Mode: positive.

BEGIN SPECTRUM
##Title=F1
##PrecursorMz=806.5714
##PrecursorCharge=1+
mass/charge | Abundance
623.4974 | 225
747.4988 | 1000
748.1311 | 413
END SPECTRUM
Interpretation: Likely the lipid PC 36:3 (C44H82NO8P, [M+Na]+). Estimated probability 0.81. RT 19.4 min.
Peak assignments: 747.4988 = C41H73NaO8P+

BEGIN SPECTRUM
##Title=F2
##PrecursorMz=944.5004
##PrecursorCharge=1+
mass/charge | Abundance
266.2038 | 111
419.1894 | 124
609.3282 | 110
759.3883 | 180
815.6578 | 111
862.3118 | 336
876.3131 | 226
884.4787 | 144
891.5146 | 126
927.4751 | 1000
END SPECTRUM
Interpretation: Mass differences fit NH3 to 927.4751, C2H4O2 to 884.4787. No formula scored well. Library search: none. RT 6.5 min.

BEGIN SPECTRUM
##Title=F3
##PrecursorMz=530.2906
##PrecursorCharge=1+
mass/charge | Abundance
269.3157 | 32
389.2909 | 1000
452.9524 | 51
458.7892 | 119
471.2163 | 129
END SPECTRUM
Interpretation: Composition C26H45NO8P+; not identified further. A better scan would help confirm this. RT 7.1 min.

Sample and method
Organism or sample type: Homo sapiens
Acquired on: LTQ Orbitrap Velos
Preparation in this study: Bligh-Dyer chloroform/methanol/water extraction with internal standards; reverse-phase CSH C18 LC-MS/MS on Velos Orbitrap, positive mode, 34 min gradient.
Run details: time: 48 h; strain: HEK293T; treatment: viral protein orf7a plasmid; material: cells
Study: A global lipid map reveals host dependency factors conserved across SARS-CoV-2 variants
